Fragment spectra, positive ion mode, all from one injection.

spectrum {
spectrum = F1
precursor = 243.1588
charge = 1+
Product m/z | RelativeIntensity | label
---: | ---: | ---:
81.0698 | 4 | C6H9+ (C7H14O4 lost)
95.0854 | 15 | C7H11+ (C6H12O4 lost)
105.0698 | 21 | C8H9+ (C5H14O4 lost)
123.0803 | 92 | C8H11O+ (C5H12O3 lost)
133.0647 | 9 | C9H9O+ (C4H14O3 lost)
151.0752 | 100 | 
197.1168 | 6 | C11H17O3+ (C2H6O lost)
}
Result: Ion C13H23O4+, likely [M+H]+ of C13H22O4; structure open. Confidence 0.92. RT 4.1 min.

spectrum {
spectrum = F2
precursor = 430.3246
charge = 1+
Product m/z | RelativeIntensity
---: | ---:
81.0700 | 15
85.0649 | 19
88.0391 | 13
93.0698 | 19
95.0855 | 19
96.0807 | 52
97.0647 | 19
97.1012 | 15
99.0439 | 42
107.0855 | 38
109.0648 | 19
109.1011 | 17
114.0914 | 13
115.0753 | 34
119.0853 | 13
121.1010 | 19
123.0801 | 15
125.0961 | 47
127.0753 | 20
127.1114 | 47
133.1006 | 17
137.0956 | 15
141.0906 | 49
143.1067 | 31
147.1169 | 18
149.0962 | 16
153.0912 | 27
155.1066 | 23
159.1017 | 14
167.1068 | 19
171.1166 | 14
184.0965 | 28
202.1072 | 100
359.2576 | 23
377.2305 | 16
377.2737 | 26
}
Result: Low-mass fragments fit 171.1166 C13H15+, 167.1068 C10H15O2+, 159.1017 C8H15O3+, 155.1066 C9H15O2+, 153.0912 C9H13O2+, 149.0962 C10H13O+, 147.1169 C11H15+, 143.1067 C8H15O2+, 141.0906 C8H13O2+, 137.0956 C9H13O+, 133.1006 C10H13+, 127.1114 C8H15O+, 127.0753 C7H11O2+, 123.0801 C8H11O+, 119.0853 C9H11+, 115.0753 C6H11O2+, 114.0914 C6H12NO+, 109.1011 C8H13+, 109.0648 C7H9O+, 107.0855 C8H11+, 99.0439 C5H7O2+, 97.1012 C7H13+, 97.0647 C6H9O+, 96.0807 C6H10N+, 95.0855 C7H11+, 93.0698 C7H9+, 88.0391 C3H6NO2+, 85.0649 C5H9O+, 81.0700 C6H9+. RT 4.1 min.

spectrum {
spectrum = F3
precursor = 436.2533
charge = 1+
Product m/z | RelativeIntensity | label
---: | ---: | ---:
83.0492 | 6 | C5H7O+
83.0855 | 5 | C6H11+
101.0597 | 30 | C5H9O2+
111.0439 | 53 | C6H7O2+
125.0958 | 5 | 
129.0544 | 74 | C6H9O3+
147.0650 | 53 | C6H11O4+
175.0965 | 7 | C8H15O4+
183.1014 | 19 | C10H15O3+
189.1123 | 7 | C9H17O4+
201.1118 | 100 | C10H17O4+
213.1121 | 7 | C11H17O4+
227.1273 | 8 | C12H19O4+
231.1220 | 9 | C11H19O5+
245.1380 | 8 | C12H21O5+ (C8H17NO4 lost)
329.1589 | 13 | 
336.1866 | 5 | 
383.2063 | 5 | C20H31O7+ (2 H2O + NH3 lost)
401.2165 | 17 | C20H33O8+ (H2O + NH3 lost)
418.2674 | 4 | 
}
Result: Tentatively (AA-BD)2 linear, O=C(O)CCCCC(=O)OCCCCOC(=O)CCCCC(=O)OCCCCO (C20H34O9, [M+NH4]+). Confidence 0.60. RT 4.1 min.
Structure candidates for C20H34O9 [M+NH4]+, most likely first: 60% (AA-BD)2 linear, O=C(O)CCCCC(=O)OCCCCOC(=O)CCCCC(=O)OCCCCO; 40% other

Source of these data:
Source given for the study: Homo sapiens
MS platform: Q Exactive
Extract: ethanol
Setting: house
Material: surface swab
Project: Homechem LCMS data
